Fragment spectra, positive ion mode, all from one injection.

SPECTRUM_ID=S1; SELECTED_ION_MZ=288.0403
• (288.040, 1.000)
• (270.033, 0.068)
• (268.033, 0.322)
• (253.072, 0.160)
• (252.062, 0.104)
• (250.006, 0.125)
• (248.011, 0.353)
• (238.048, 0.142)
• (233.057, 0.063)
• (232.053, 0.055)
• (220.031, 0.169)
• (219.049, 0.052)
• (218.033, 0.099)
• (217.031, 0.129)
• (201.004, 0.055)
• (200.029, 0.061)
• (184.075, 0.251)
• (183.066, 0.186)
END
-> Precursor loses HF to 268.033, HCl to 252.062. Observed at 4.9 min.

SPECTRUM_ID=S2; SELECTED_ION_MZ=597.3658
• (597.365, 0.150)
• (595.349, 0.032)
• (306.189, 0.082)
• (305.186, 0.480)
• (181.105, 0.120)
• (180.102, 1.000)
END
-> Likely Stercobilinogen, CCC1C(=O)NC(Cc2[nH]c(Cc3[nH]c(CC4NC(=O)C(C)C4CC)c(C)c3CCC(=O)O)c(CCC(=O)O)c2C)C1C (C33H48N4O6, [M+H]+). Class: Tetrapyrroles and derivatives. Confidence 0.72. Observed at 4.7 min.
Structure candidates for C33H48N4O6 [M+H]+, most likely first: Stercobilinogen, CCC1C(=O)NC(Cc2[nH]c(Cc3[nH]c(CC4NC(=O)C(C)C4CC)c(C)c3CCC(=O)O)c(CCC(=O)O)c2C)C1C 0.72 | none of these 0.28
Assigned peaks: 180.102 C10H14NO2+ | 305.186 C17H25N2O3+ | 597.365 C33H49N4O6+ (precursor)

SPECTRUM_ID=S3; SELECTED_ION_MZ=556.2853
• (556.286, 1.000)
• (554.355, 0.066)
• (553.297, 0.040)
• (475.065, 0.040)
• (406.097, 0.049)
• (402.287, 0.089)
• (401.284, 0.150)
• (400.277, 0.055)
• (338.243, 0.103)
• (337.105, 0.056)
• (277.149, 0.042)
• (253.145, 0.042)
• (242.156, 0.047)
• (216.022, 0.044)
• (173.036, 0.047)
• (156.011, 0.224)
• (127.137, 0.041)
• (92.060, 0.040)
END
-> Not annotated. Observed at 4.5 min.

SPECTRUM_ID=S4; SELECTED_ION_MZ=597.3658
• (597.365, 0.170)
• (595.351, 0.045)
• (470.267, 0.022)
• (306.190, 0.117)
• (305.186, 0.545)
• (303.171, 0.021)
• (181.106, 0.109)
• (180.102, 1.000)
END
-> Likely Stercobilinogen, CCC1C(=O)NC(Cc2[nH]c(Cc3[nH]c(CC4NC(=O)C(C)C4CC)c(C)c3CCC(=O)O)c(CCC(=O)O)c2C)C1C (C33H48N4O6, [M+H]+). Class: Tetrapyrroles and derivatives. Confidence 0.72. Observed at 4.7 min.
Structure candidates for C33H48N4O6 [M+H]+, most likely first: Stercobilinogen, CCC1C(=O)NC(Cc2[nH]c(Cc3[nH]c(CC4NC(=O)C(C)C4CC)c(C)c3CCC(=O)O)c(CCC(=O)O)c2C)C1C 0.72 | none of these 0.28
Assigned peaks: 180.102 C10H14NO2+ | 305.186 C17H25N2O3+ | 597.365 C33H49N4O6+ (precursor)

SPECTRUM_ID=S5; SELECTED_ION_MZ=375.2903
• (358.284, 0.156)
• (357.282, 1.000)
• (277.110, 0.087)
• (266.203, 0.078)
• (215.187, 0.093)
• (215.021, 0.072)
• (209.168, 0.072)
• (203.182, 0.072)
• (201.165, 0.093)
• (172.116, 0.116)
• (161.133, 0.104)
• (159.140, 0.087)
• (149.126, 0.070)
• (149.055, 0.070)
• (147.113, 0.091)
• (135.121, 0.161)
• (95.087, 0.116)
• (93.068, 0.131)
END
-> Ion formula C24H39O3+; adduct and structure open. Observed at 4.9 min.

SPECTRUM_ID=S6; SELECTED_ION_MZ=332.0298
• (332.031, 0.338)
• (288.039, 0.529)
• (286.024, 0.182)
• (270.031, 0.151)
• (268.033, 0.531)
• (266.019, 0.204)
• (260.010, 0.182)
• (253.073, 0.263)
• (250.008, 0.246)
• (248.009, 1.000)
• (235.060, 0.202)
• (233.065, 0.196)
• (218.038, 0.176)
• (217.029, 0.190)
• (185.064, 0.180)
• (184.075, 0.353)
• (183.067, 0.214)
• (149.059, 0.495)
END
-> Precursor loses CO2 to 288.039, CH2O2 to 286.024. Ranked ion formulas (unconfirmed): C12H15ClN3O2S2+ (88% of fragment height). Observed at 4.9 min.

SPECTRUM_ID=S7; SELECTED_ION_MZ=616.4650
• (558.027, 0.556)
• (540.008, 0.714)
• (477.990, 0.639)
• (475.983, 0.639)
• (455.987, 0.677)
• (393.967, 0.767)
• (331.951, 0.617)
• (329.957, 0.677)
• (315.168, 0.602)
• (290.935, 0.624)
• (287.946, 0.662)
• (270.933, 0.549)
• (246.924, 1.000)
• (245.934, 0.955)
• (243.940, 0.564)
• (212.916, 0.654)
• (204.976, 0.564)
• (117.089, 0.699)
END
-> Best ion formula, uncertain: C30H66NO11+. A better scan would help confirm this. Much of the strong signal is not assigned to this ion. Observed at 4.8 min.

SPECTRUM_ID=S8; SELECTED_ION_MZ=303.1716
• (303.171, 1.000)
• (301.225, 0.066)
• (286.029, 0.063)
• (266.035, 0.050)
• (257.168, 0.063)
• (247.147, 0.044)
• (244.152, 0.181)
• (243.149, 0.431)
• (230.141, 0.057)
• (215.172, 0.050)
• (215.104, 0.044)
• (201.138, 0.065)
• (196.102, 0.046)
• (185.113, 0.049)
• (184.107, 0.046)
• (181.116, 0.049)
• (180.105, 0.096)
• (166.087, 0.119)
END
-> Ion formula C17H23N2O3+; adduct and structure open. A better scan would help confirm this. Observed at 4.2 min.

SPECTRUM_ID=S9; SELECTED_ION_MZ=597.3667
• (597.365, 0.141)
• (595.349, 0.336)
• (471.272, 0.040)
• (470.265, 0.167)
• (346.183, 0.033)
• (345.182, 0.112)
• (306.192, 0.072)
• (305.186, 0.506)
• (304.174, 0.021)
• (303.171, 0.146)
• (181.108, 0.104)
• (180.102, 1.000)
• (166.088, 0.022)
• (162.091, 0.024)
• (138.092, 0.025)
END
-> Likely Stercobilinogen, CCC1C(=O)NC(Cc2[nH]c(Cc3[nH]c(CC4NC(=O)C(C)C4CC)c(C)c3CCC(=O)O)c(CCC(=O)O)c2C)C1C (C33H48N4O6, [M+H]+). Class: Tetrapyrroles and derivatives. Confidence 0.70. Observed at 4.7 min.
Structure candidates for C33H48N4O6 [M+H]+, most likely first: Stercobilinogen, CCC1C(=O)NC(Cc2[nH]c(Cc3[nH]c(CC4NC(=O)C(C)C4CC)c(C)c3CCC(=O)O)c(CCC(=O)O)c2C)C1C 0.70 | none of these 0.30
Assigned peaks: 180.102 C10H14NO2+ | 303.171 C17H23N2O3+ | 305.186 C17H25N2O3+ | 345.182 C19H25N2O4+ | 470.265 C26H36N3O5+ loss of C7H13NO | 597.365 C33H49N4O6+ (precursor)

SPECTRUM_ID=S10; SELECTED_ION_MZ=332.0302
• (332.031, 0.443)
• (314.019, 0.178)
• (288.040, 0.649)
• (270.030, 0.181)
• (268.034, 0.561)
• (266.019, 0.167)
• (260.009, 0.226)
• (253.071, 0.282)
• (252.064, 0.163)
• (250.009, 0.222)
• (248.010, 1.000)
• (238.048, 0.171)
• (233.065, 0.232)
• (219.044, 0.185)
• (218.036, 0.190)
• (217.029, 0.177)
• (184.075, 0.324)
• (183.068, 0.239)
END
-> Precursor loses H2O to 314.019, CO2 to 288.040. Ranked ion formulas (unconfirmed): C12H15ClN3O2S2+ (96% of fragment height). Observed at 4.9 min.

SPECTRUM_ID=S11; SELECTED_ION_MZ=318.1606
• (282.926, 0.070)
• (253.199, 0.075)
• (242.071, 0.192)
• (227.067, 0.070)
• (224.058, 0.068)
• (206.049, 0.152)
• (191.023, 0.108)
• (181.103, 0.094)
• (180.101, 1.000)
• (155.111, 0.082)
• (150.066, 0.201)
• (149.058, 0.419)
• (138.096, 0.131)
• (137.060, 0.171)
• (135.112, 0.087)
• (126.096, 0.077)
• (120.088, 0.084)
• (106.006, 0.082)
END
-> Precursor loses C6H12O6 to 138.096. Small ions: 135.112 C5H15N2O2+. Observed at 4.7 min.

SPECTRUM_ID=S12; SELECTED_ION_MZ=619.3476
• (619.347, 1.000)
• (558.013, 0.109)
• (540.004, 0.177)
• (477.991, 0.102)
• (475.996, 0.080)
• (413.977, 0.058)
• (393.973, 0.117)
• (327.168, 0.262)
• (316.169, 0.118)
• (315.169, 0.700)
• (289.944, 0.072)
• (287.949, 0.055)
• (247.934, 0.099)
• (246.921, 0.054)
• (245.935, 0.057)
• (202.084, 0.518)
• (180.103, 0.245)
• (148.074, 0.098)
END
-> Tentatively Stercobilinogen, CCC1C(=O)NC(Cc2[nH]c(Cc3[nH]c(CC4NC(=O)C(C)C4CC)c(C)c3CCC(=O)O)c(CCC(=O)O)c2C)C1C (C33H48N4O6, [M+Na]+). Confidence 0.68. Observed at 4.7 min.
Structure candidates for C33H48N4O6 [M+Na]+, most likely first: Stercobilinogen, CCC1C(=O)NC(Cc2[nH]c(Cc3[nH]c(CC4NC(=O)C(C)C4CC)c(C)c3CCC(=O)O)c(CCC(=O)O)c2C)C1C 0.68 | none of these 0.32
Assigned peaks: 180.103 C10H14NO2+ | 619.347 C33H48N4NaO6+ (precursor)

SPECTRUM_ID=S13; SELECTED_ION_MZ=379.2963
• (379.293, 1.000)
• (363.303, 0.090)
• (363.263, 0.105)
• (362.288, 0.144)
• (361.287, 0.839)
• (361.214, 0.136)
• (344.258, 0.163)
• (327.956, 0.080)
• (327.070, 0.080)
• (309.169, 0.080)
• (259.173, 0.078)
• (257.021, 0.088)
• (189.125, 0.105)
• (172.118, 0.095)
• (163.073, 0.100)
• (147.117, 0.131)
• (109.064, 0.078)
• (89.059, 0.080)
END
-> Best ion formula, uncertain: C22H39N2O3+. A better scan would help confirm this. Confidence 0.76. Observed at 4.2 min.
Assigned peaks: 109.064 C7H9O+ | 147.117 C11H15+ | 344.258 C22H34NO2+ loss of H2O + NH3 | 361.287 C22H37N2O2+ loss of H2O | 363.263 C21H35N2O3+ loss of CH4 | 379.293 C22H39N2O3+ (precursor)

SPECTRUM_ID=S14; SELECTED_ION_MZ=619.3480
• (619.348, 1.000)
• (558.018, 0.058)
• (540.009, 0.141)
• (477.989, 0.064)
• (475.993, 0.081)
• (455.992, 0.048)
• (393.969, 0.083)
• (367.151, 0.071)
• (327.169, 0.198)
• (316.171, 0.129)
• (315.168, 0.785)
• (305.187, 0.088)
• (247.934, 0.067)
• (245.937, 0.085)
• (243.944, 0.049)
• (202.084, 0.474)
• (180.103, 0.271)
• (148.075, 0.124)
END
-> Tentatively Stercobilinogen, CCC1C(=O)NC(Cc2[nH]c(Cc3[nH]c(CC4NC(=O)C(C)C4CC)c(C)c3CCC(=O)O)c(CCC(=O)O)c2C)C1C (C33H48N4O6, [M+Na]+). Confidence 0.68. Observed at 4.7 min.
Structure candidates for C33H48N4O6 [M+Na]+, most likely first: Stercobilinogen, CCC1C(=O)NC(Cc2[nH]c(Cc3[nH]c(CC4NC(=O)C(C)C4CC)c(C)c3CCC(=O)O)c(CCC(=O)O)c2C)C1C 0.68 | none of these 0.32
Assigned peaks: 180.103 C10H14NO2+ | 367.151 C20H24NaO5+ | 619.348 C33H48N4NaO6+ (precursor)

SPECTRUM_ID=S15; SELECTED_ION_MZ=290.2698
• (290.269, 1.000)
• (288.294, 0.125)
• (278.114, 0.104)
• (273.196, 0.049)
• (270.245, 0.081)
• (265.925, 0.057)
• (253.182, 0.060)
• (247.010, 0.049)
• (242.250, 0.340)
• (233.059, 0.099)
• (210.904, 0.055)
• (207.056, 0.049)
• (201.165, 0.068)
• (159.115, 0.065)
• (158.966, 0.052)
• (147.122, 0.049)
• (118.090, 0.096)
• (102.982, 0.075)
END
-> Best ion formula, uncertain: C16H36NO3+. A better scan would help confirm this. Observed at 4.7 min.

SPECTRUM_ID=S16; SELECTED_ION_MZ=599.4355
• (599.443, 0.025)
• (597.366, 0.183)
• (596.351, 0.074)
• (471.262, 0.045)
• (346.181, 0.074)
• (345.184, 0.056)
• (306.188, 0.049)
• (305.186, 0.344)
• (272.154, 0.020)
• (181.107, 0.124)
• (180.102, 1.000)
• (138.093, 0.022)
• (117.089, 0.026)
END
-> Ion formula C30H63O11+; adduct and structure open. A better scan would help confirm this. Much of the strong signal is not assigned to this ion. Observed at 4.8 min.

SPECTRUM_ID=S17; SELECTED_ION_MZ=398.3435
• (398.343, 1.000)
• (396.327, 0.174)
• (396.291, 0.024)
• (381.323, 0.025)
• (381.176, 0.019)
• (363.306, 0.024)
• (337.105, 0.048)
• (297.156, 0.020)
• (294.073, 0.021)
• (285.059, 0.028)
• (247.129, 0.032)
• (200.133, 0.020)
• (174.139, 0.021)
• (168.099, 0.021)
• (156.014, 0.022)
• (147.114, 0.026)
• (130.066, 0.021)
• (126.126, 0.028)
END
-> Precursor loses H2O + NH3 to 363.306. Small ions: 130.066 C9H8N+. Observed at 4.2 min.

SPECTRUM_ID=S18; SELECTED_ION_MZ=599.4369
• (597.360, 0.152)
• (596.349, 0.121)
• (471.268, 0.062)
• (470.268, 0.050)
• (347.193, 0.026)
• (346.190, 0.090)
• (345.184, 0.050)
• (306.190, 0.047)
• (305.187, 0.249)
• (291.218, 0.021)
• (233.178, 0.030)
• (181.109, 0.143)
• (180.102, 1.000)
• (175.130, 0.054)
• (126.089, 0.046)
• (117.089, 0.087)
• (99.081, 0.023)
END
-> Ion formula C30H63O11+; adduct and structure open. A better scan would help confirm this. Much of the strong signal is not assigned to this ion. Observed at 4.8 min.

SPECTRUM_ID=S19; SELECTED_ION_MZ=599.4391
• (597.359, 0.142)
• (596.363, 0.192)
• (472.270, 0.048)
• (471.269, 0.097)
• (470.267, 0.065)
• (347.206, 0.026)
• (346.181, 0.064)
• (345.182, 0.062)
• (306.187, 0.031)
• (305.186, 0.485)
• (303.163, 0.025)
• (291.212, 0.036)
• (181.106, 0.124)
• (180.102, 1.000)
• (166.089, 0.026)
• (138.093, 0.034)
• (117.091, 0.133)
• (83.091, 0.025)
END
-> Ion formula C30H63O11+; adduct and structure open. A better scan would help confirm this. Much of the strong signal is not assigned to this ion. Observed at 4.9 min.

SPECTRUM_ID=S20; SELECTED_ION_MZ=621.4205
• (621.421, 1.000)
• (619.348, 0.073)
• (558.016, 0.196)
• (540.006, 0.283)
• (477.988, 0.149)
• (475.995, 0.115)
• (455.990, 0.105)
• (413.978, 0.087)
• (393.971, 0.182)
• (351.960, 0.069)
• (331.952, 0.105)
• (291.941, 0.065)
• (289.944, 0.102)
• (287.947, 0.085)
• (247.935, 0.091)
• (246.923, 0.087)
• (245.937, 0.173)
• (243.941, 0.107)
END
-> Ion formula C30H62NaO11+; adduct and structure open. This ion alone may not settle the call. Much of the strong signal is not assigned to this ion. Observed at 4.8 min.

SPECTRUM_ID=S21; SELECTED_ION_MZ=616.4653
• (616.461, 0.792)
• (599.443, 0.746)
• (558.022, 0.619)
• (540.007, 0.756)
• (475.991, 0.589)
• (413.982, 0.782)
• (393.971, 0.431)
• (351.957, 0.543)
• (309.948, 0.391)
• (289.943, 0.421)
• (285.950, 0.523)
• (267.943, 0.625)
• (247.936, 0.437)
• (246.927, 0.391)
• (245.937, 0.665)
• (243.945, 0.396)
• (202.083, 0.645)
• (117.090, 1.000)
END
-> Ion formula C30H66NO11+; adduct and structure open. A better scan would help confirm this. Much of the strong signal is not assigned to this ion. Observed at 4.8 min.

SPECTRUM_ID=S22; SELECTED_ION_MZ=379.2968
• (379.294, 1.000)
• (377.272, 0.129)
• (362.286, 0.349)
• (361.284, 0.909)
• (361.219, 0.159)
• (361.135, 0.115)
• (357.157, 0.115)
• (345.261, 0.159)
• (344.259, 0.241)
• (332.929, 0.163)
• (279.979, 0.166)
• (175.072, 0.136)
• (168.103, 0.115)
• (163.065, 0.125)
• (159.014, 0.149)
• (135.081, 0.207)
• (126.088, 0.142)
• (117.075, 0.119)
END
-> Best ion formula, uncertain: C22H39N2O3+. Observed at 4.2 min.

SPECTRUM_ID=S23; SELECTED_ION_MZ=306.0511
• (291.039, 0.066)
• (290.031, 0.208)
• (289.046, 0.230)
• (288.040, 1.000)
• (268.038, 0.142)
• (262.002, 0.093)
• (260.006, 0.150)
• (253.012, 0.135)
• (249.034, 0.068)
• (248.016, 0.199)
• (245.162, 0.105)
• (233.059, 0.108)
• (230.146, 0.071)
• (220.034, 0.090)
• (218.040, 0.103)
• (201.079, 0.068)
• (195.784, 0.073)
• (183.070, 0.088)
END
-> Precursor loses H2O to 288.040. Ranked ion formulas (unconfirmed): C7H18NO8P2+ (61% of fragment height). The first would be C7H17NO8P2 as [M+H]+. If C7H18NO8P2+: fragments: 288.040 C7H16NO7P2+, 260.006 C5H12NO7P2+. Observed at 4.5 min.

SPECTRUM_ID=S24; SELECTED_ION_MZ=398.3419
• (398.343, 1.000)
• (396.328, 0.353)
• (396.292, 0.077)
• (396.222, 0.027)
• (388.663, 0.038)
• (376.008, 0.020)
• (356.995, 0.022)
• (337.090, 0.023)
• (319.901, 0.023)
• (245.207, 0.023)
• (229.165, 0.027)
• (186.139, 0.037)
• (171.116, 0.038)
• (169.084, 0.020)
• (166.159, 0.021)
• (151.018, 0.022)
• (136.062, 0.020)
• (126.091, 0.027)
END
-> Best ion formula, uncertain: C27H44NO+. Observed at 4.2 min.

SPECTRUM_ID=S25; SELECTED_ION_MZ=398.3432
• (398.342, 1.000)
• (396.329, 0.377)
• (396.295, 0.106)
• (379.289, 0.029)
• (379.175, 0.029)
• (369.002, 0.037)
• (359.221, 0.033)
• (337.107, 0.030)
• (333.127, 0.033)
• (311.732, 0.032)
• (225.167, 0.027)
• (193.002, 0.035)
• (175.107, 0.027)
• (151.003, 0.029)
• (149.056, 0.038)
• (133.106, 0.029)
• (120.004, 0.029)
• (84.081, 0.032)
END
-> Small ions: 84.081 C5H10N+. Ranked ion formulas (unconfirmed): C27H44NO+ (23% of fragment height). Observed at 4.2 min.

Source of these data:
Species: Homo sapiens
Mass spectrometer: impact
Preparation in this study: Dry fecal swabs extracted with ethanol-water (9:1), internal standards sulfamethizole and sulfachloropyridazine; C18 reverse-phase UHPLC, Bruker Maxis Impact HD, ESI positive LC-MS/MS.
Extract: ethanol-water (9:1)
Material: feces
Clinical group: healthy
Method: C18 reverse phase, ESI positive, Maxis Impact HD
Time: day 6
Title: Malawi Legume Study
